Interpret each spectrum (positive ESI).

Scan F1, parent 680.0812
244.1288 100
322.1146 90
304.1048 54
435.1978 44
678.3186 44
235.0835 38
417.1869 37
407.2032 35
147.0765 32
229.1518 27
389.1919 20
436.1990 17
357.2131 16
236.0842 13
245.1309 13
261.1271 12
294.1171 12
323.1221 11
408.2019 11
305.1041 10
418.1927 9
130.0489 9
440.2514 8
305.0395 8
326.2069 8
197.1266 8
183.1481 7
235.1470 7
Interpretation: Not annotated. Elutes at 1.8 min.

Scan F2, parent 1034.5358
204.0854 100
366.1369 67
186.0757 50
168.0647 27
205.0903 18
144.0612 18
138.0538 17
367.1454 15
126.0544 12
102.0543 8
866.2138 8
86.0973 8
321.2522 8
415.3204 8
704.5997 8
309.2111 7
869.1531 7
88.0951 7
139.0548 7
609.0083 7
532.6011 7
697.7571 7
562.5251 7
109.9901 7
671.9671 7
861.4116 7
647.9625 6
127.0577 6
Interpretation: Small ions: 102.0543 C4H8NO2+, 86.0973 C5H12N+. Elutes at 6.3 min.

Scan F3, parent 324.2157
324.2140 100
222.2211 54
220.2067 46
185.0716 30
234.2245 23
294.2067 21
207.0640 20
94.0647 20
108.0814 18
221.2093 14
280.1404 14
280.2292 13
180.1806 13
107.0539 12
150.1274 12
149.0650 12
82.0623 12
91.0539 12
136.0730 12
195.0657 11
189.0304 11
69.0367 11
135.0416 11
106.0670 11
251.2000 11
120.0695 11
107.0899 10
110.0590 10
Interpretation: Mass differences fit CH2O to 294.2067. Small ions: 108.0814 C7H10N+. Elutes at 6.1 min.

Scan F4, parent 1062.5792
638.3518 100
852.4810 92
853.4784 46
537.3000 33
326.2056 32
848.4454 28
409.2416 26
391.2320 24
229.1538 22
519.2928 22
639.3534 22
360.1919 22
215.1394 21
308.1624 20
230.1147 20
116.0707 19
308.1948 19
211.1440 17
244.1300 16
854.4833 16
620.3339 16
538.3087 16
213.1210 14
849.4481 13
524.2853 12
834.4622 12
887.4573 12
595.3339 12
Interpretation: Small ions: 116.0707 C5H10NO2+. Elutes at 4.0 min.

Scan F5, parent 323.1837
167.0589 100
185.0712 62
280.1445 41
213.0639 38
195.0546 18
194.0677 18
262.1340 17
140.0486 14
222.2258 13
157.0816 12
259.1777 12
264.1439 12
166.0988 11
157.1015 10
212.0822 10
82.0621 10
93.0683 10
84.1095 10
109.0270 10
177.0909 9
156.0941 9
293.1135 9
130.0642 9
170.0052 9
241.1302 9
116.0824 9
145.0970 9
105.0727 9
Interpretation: Best ion formula, uncertain: C18H27O5+. This spectrum alone may not be enough to confirm it. Much of the strong signal is not assigned to this ion. Elutes at 6.1 min.

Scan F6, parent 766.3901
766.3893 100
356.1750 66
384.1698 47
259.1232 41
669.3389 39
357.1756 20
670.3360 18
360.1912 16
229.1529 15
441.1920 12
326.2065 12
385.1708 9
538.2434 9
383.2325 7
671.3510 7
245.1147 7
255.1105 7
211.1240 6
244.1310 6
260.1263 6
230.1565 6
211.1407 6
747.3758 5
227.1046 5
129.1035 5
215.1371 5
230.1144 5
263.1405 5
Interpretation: Not annotated. Elutes at 4.5 min.

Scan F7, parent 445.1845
133.0644 100 C9H9O+
138.0930 28 C8H12NO+
86.9960 23 C3N2Na+
303.1284 23 C14H20N2NaO4+
287.1056 21
229.1210 18
330.1143 18
119.0880 18
349.0966 18
258.1023 17
108.0864 17
220.1699 17
326.9888 16
352.1674 16
183.0739 16 C6H12N2NaO3+
129.1094 16
95.0521 16
135.0393 16 C3H7N2O4+
212.1255 16 C9H19NNaO3+
138.0659 15 C6H8N3O+
235.0502 15
255.0774 15
366.1957 15
305.1303 15
332.0657 15 C16H11N3NaO4+
150.1080 15
327.0715 15 C18H12N2NaO3+
244.1367 14
Interpretation: Tentatively CC(C)CC(NC(=O)c1cc2c(cn1)[nH]c1ccccc12)C(=O)N1CCCC1C(=O)O or a related isomer (C23H26N4O4, [M+Na]+). Class: Carboxylic acids and derivatives. Another ion of the same compound would help confirm this. Confidence 0.61. Elutes at 5.8 min.

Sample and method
Source given for the study: environmental samples
Mass spectrometer: maXis
Preparation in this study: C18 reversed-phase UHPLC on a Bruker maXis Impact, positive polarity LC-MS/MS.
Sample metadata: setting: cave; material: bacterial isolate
Study: Cave Bacteria Metabolic Profiling
MassIVE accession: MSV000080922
